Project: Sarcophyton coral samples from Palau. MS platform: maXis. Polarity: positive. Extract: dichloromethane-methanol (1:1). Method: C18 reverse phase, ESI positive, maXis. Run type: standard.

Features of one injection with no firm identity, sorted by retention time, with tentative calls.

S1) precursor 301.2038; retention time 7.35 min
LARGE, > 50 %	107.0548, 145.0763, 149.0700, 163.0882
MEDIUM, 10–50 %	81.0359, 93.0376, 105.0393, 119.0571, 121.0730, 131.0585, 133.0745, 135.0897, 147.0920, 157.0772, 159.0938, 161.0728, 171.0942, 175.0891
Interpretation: By mass alone: 147.0920 C9H11N2+, 145.0763 C9H9N2+. Formula: undetermined. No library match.

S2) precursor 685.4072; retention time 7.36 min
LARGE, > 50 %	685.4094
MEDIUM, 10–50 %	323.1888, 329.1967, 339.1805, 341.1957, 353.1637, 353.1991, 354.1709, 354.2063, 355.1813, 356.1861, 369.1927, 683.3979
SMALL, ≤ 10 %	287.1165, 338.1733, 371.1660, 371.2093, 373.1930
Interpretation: Formula: undetermined. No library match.

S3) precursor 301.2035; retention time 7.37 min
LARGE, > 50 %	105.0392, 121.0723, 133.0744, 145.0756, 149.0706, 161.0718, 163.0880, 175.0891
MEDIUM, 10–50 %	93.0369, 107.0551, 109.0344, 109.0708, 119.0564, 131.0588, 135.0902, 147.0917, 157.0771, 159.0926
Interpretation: By mass alone: 147.0917 C9H11N2+, 145.0756 C9H9N2+. Formula: undetermined. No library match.

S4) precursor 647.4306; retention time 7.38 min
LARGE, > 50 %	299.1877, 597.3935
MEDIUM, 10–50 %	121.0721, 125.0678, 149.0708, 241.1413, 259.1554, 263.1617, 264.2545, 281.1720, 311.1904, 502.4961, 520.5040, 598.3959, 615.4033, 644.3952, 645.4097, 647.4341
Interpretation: Precursor loses CH4O to 615.4033. Formula: undetermined. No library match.

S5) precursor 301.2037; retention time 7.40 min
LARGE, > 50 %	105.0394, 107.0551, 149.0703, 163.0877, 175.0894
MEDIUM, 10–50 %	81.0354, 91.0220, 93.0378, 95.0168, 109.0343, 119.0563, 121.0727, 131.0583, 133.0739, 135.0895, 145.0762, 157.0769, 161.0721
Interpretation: By mass alone: 145.0762 C9H9N2+. Formula: undetermined. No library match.

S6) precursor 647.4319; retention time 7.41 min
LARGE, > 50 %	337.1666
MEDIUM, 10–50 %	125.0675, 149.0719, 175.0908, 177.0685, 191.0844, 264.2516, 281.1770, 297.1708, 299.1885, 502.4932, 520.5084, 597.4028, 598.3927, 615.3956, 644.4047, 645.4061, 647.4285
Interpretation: Formula: undetermined. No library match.

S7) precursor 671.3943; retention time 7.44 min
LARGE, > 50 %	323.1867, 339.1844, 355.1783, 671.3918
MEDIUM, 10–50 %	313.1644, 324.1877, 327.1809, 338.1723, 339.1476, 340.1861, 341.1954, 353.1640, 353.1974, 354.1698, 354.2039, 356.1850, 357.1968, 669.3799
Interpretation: Tentative formulas, best first: C34H59N2O9S+, score 0.51. Top candidate: [M+H]+ of C34H58N2O9S. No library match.

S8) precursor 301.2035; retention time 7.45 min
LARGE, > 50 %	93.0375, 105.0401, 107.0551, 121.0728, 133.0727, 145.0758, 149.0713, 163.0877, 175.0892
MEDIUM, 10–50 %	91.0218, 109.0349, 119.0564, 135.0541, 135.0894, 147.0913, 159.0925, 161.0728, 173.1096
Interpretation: By mass alone: 147.0913 C9H11N2+, 145.0758 C9H9N2+. Formula: undetermined. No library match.

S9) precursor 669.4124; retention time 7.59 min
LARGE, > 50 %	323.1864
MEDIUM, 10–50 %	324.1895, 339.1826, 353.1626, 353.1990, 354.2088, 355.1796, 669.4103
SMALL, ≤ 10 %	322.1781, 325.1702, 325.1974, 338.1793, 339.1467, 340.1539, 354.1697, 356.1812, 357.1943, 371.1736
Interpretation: Tentative formulas, best first: C38H57N2O8+, score 0.14. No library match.

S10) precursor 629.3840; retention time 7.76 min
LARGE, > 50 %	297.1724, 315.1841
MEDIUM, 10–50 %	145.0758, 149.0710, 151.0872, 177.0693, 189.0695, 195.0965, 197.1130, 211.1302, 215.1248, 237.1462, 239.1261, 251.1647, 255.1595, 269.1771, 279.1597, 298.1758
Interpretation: By mass alone: 151.0872 C8H11N2O+, 145.0758 C9H9N2+. Formula: undetermined. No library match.

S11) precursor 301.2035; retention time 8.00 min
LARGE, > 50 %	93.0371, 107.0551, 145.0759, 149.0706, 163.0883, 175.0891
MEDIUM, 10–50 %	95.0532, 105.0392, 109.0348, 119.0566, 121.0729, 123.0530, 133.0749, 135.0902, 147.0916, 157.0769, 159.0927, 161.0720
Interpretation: By mass alone: 147.0916 C9H11N2+, 145.0759 C9H9N2+. Formula: undetermined. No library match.

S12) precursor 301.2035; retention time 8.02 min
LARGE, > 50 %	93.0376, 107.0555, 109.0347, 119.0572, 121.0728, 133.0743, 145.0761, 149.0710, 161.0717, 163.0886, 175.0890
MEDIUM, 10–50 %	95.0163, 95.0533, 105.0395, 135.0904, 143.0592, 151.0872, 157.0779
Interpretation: By mass alone: 145.0761 C9H9N2+. Formula: undetermined. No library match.

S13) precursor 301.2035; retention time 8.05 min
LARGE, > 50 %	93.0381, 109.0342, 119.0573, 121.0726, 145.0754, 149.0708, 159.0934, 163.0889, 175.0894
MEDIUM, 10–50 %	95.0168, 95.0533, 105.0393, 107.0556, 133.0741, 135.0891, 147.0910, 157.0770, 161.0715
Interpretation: Formula: undetermined. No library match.

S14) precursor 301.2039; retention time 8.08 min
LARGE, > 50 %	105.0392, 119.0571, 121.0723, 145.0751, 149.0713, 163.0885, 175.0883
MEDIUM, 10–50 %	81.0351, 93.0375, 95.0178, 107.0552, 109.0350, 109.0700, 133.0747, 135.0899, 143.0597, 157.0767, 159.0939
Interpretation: Formula: undetermined. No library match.

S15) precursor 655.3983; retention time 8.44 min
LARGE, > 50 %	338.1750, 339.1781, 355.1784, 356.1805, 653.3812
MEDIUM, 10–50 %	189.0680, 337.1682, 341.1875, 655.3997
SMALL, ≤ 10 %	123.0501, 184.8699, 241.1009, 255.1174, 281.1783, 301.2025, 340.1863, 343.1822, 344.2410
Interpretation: Fragment formulas: 341.1875 C23H26NaO+, 339.1781 C16H28NaO6+, 255.1174 C20H15+. Ion formula probably C40H56NaO6+.

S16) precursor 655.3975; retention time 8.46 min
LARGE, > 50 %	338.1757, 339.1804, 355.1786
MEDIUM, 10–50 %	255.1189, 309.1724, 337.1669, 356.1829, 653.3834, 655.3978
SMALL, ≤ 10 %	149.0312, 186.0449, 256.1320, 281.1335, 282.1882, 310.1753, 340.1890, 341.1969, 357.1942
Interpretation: Main product ions: 341.1969 C18H29O6+, 339.1804 C18H27O6+, 281.1335 C22H17+. Ion formula probably C40H56NaO6+.

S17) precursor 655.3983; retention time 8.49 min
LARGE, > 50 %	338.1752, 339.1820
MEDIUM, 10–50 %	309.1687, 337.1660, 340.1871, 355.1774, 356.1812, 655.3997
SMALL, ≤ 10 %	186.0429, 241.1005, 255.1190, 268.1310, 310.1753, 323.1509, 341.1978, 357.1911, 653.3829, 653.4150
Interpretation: Fragments: 309.1687 C17H25O5+, 241.1005 C19H13+. Ion formula probably C40H56NaO6+.

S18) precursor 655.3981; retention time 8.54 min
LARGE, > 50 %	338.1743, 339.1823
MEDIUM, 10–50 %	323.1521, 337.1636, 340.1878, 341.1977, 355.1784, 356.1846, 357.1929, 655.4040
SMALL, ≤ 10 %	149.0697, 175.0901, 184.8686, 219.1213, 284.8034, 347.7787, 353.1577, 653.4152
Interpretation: Ion formula probably C40H56NaO6+.

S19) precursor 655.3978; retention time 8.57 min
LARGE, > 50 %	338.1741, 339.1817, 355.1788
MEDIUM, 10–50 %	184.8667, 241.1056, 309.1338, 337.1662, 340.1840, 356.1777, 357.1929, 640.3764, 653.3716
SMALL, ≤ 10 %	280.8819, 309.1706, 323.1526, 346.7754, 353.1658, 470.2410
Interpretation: Fragments: 309.1706 C17H25O5+, 309.1338 C16H21O6+, 241.1056 C10H18NaO5+. Ion formula probably C40H56NaO6+.

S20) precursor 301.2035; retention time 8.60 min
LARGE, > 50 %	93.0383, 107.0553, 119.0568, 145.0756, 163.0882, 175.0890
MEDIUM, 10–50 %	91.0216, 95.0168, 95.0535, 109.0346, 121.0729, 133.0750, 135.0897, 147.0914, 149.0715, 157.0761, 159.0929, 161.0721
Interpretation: By mass alone: 157.0761 C10H9N2+, 147.0914 C9H11N2+, 145.0756 C9H9N2+. Formula: undetermined. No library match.

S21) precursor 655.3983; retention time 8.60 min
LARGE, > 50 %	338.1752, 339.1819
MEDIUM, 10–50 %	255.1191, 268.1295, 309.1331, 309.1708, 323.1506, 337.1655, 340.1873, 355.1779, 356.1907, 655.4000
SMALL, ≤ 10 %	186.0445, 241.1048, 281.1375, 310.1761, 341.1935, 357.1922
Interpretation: Fragments: 337.1655 C18H25O6+, 309.1708 C17H25O5+, 309.1331 C16H21O6+, 281.1375 C15H21O5+, 241.1048 C10H18NaO5+. Ion formula probably C40H56NaO6+.

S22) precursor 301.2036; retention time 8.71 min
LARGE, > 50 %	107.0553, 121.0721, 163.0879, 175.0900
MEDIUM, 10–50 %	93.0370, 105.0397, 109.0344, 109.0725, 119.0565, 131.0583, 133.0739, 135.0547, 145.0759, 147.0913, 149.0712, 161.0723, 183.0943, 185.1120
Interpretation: By mass alone: 147.0913 C9H11N2+, 145.0759 C9H9N2+. Formula: undetermined. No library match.

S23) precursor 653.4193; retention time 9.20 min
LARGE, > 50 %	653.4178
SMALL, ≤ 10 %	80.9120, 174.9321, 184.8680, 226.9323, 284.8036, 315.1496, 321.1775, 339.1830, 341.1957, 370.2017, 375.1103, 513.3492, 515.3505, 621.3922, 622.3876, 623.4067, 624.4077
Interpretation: Precursor loses CH2O to 623.4067, CH4O to 621.3922. Formula: undetermined. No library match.

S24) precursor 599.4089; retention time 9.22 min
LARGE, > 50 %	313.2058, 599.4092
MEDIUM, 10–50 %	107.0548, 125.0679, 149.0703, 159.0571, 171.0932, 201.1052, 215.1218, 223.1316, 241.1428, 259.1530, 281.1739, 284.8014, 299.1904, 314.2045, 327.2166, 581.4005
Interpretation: Formula: undetermined. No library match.

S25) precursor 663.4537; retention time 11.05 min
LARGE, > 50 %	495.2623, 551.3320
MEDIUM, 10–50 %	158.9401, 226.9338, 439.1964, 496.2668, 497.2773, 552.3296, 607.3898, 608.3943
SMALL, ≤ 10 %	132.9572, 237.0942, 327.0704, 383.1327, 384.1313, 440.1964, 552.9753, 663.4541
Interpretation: Precursor loses C4H8 to 607.3898. Composition C42H64O4P+; not identified further. This scan alone may not settle the call.
